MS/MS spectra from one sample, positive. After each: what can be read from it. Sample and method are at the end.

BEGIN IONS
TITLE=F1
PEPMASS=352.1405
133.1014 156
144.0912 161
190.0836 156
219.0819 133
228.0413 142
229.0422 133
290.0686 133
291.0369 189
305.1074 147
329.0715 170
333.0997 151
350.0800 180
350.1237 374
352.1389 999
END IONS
The ion is C17H22NO7+. This scan alone may not settle the call. RT 96 s.

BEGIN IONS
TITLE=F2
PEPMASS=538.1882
152.0714 439 C8H10NO2+
170.0821 198 C8H12NO3+
175.0401 215 C10H7O3+
177.0530 110 C10H9O3+
207.0655 596 C11H11O4+
234.1046 114
246.9887 107
359.1120 119 C19H19O7+
478.9311 93
498.4894 141
535.0916 126
535.2473 119
536.2137 246
538.1929 999 precursor
END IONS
Ion C25H32NO12+, likely [M+H]+ of C25H31NO12; structure open. This scan alone may not settle the call. (p = 0.91). RT 133 s.
Candidates for C25H31NO12 [M+H]+, with the chance of each: COc1cc(C=CC(=O)OCC2OC(OCc3cnc(C)c(O)c3CO)C(O)C(O)C2O)cc(OC)c1O (in silico) (16%); none of these (84%)

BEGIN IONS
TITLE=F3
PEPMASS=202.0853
121.0650 26 C8H9O+ (loss of C4H3NO)
131.0471 45
131.0830 28
144.0512 61
144.0802 234 C10H10N+ (loss of C2H2O2)
145.0883 72
156.0445 31 C10H6NO+ (loss of C2H6O)
159.9730 31
172.0748 553 C11H10NO+ (loss of CH2O)
173.0798 73
174.0912 33 C11H12NO+ (loss of CO)
181.0661 28
186.0569 42
202.0860 999 precursor
END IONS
Ion C12H12NO2+, likely [M+H]+ of C12H11NO2; structure open. This scan alone may not settle the call. (p = 0.70). RT 121 s.

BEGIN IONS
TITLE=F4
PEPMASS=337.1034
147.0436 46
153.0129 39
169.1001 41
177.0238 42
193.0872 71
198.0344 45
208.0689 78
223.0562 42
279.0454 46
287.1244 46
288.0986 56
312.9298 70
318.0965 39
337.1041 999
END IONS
Tentative composition C18H18NaO5+. This scan alone may not settle the call. RT 109 s.

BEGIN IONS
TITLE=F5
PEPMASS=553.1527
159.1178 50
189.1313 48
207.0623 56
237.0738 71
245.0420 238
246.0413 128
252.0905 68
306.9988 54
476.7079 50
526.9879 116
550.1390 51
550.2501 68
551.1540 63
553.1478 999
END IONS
Tentative composition C23H30NaO14+. RT 111 s.

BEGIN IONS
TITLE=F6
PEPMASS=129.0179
87.0063 31 C3H3O3+ (loss of C2H2O)
88.0768 34
105.0076 31
111.0074 120 C5H3O3+ (loss of H2O)
116.9384 57
126.0406 29
129.0173 999 precursor
END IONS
Tentative composition C5H5O4+. May be an in-source fragment. (p = 0.73). RT 23 s.

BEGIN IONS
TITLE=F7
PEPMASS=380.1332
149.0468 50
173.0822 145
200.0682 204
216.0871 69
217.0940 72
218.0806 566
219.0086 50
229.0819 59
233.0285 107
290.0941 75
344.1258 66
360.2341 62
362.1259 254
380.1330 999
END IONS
Losses from the precursor: C6H10O5 to 218.0806, C6H12O6 to 200.0682. No confident formula. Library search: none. RT 96 s.

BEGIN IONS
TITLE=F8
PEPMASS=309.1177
85.0287 462 C4H5O2+
87.0438 201 C4H7O2+
91.0543 201 C7H7+
129.0556 857 C6H9O3+
145.0461 126
146.9998 150
147.0650 999 C6H11O4+
158.9918 221 C5H3O6+
165.0196 118 C8H5O4+
201.0007 170
270.0540 126
285.0348 138
289.0825 115
296.0761 146
END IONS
Tentative composition C12H21O9+. (p = 0.75). RT 103 s.

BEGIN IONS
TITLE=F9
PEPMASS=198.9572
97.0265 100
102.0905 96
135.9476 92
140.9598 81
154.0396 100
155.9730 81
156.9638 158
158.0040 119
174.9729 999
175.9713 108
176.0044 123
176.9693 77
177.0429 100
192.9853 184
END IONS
Likely inorganic or metal-containing ion. This scan alone may not settle the call. (p = 0.78). RT 63 s.

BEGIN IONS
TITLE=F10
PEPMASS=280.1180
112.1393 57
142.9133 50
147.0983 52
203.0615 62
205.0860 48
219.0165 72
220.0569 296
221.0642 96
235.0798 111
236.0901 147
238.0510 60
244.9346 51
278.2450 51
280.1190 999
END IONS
Losses from the precursor: C2H5NO2 to 205.0860. No confident formula. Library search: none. RT 95 s.

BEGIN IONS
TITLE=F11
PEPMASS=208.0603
86.9780 85
105.0294 127
128.0210 70
128.0482 223 C9H6N+ (loss of CH4O4)
143.9983 106
146.0378 189
146.0586 999 C9H8NO+ (loss of CH2O3)
147.0627 68
148.0804 83
156.9755 93
177.0513 70
184.9688 104
190.0451 159
193.0022 72
END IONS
Ion C10H10NO4+, likely [M+H]+ of C10H9NO4; structure open. (p = 0.83). RT 77 s.

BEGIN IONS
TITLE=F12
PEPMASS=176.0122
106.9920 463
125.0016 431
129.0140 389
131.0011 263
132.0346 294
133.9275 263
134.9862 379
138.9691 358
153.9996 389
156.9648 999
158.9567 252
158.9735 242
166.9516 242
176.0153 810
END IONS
No confident formula. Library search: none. RT 42 s.

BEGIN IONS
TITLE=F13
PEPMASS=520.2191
121.0652 164 C8H9O+
127.0404 54
147.0418 123
152.1091 54
161.1350 37
175.0379 237 C10H7O3+
207.0639 999 C11H11O4+
208.0693 95
299.1203 49
351.1024 91
507.4978 78
517.1550 38
518.3347 97
520.2183 885 precursor
END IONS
The ion is C26H34NO10+. Likely class: Cinnamic acids and derivatives. This scan alone may not settle the call. (p = 0.96). RT 144 s.

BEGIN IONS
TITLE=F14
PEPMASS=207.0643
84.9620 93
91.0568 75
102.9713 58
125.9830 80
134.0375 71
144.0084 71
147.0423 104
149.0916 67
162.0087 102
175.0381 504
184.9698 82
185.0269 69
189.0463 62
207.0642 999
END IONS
Tentative composition C11H11O4+. May be an in-source fragment. RT 147 s.

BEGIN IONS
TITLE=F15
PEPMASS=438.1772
177.0581 193
178.0296 162
193.0258 202
193.0477 456 C10H9O4+
194.0485 307
204.0657 666 C11H10NO3+
211.0908 171
257.0761 149
258.1161 412 C8H20NO8+
271.9951 166
276.1217 999 C15H18NO4+
277.1264 280
427.0995 153
438.1742 614 precursor
END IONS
Tentative composition C21H28NO9+. This scan alone may not settle the call. (p = 0.86). RT 132 s.

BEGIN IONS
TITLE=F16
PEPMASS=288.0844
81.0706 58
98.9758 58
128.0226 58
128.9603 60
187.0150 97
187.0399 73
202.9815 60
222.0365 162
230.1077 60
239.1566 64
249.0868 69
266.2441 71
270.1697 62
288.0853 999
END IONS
The ion is C13H15NNaO5+. Another ion of the same compound would help confirm this. RT 124 s.

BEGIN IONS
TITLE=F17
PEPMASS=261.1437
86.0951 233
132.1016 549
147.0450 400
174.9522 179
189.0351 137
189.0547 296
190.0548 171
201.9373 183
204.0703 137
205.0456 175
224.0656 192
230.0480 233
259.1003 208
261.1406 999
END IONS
Losses from the precursor: C5H7NO3 to 132.1016. Low-mass fragments fit 86.0951 C5H12N+. Often a marker: 86.0951 (leucine or isoleucine immonium); isomers are possible. No confident formula. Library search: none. RT 92 s.

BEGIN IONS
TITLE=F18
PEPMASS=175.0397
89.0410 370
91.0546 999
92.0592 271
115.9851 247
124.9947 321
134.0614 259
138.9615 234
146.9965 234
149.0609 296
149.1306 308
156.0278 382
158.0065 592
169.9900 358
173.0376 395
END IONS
No confident formula. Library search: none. RT 114 s.

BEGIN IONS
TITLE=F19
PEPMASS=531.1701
106.0714 41
129.0521 62
134.0457 76
135.0460 62
149.0579 40
163.0396 52 C9H7O3+
179.0317 42
223.0595 999 C11H11O5+
224.0625 282
229.0893 47
230.0959 50
247.0478 61
483.1159 72 C21H23O13+ (loss of C2H8O)
528.1889 41
END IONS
Ion C23H31O14+, likely [M+H]+ of C23H30O14; structure open. (p = 0.73). RT 111 s.
Candidates for C23H30O14 [M+H]+, with the chance of each: COc1cc2ccc(=O)oc2c(OC2OC(COC3OC(C)C(O)C(O)C3O)C(O)C(O)C2O)c1OC (11%); COc1c(O)c(OC2OC(COC3OC(C)C(O)C(O)C3O)C(O)C(O)C2O)cc2oc(C)cc(=O)c12 (6%); 2-methylchromone glycoside 1, COc1c(OC2OC(COC3OC(C)C(O)C(O)C3O)C(O)C(O)C2O)cc2oc(C)cc(=O)c2c1O (5%); none of these (78%)

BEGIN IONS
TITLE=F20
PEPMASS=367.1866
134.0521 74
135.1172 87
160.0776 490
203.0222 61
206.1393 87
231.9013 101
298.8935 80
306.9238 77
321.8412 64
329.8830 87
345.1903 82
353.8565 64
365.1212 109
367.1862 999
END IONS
The ion is C18H27N2O6+. This scan alone may not settle the call. RT 49 s.

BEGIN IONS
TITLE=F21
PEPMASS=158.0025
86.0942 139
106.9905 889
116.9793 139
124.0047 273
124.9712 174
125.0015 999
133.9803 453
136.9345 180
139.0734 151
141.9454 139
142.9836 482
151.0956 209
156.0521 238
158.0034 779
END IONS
Likely inorganic or metal-containing ion. This scan alone may not settle the call. (p = 0.78). RT 116 s.

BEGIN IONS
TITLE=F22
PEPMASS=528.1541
175.0367 252
176.0459 127
185.0976 80
187.0482 88
203.0719 413
204.0696 159 C8H14NO3S+
229.0909 110
245.0826 999
246.0810 206
247.0955 122 C14H15O4+
248.0992 117
301.0725 81
525.2210 125
528.1506 934 precursor
END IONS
Tentative composition C23H30NO11S+. This scan alone may not settle the call. (p = 0.72). RT 138 s.
Candidates for C23H29NO11S [M+H]+, with the chance of each: CC1(C)Oc2ccc3ccc(=O)oc3c2C(SCC(N)C(=O)O)C1OC1OC(CO)C(O)C(O)C1O (in silico) (12%); none of these (88%)

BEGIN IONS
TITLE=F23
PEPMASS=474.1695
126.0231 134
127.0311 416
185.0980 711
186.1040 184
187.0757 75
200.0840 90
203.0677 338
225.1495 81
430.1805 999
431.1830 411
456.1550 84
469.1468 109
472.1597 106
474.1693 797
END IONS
Losses from the precursor: CO2 to 430.1805. Formula candidates: C23H28N3O6S+ (81% of fragment height). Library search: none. RT 138 s.

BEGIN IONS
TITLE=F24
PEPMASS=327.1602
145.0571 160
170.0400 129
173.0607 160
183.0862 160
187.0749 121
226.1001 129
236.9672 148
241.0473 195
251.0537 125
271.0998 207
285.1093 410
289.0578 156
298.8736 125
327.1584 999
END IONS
Tentative composition C20H23O4+. This scan alone may not settle the call. RT 72 s.

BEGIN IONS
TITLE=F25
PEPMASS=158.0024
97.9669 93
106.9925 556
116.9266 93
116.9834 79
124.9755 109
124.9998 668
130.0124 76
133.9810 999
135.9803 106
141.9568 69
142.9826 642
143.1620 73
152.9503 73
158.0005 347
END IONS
Likely inorganic or metal-containing ion. (p = 0.80). RT 45 s.

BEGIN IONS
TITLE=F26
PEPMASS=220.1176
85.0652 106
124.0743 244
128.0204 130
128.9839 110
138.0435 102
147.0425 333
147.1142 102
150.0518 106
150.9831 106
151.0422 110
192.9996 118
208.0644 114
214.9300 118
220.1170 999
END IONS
The ion is C9H18NO5+. This scan alone may not settle the call. RT 77 s.

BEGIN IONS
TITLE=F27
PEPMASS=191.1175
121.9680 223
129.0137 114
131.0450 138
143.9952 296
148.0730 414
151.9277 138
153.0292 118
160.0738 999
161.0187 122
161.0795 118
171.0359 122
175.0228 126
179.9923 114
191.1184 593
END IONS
Ion C11H15N2O+, likely [M+H]+ of C11H14N2O; structure open. Much of the strong signal is not assigned to this ion. RT 36 s.

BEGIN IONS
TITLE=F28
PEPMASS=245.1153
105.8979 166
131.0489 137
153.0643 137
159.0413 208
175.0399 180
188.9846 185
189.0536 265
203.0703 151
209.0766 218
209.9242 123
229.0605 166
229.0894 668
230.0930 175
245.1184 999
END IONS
The ion is C15H17O3+. This scan alone may not settle the call. Much of the strong signal is not assigned to this ion. RT 59 s.

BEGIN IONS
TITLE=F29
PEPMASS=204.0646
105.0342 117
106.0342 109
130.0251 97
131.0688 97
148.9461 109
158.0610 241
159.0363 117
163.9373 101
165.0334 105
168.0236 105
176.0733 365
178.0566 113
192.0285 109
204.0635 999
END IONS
The ion is C11H10NO3+. This scan alone may not settle the call. RT 94 s.

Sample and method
Sample origin: Citrus sinensis
Acquired on: maXis 4G
Study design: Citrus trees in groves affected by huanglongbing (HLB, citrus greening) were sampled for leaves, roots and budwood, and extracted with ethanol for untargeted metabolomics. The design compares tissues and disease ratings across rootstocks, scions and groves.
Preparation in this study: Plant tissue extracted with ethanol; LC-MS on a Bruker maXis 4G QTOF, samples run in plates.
Hlb disease rating: 1.5
Health: Survivor
Strain: Parson Brown
Material: Roots
Genotype: rootstock: Sour Orange
Dataset: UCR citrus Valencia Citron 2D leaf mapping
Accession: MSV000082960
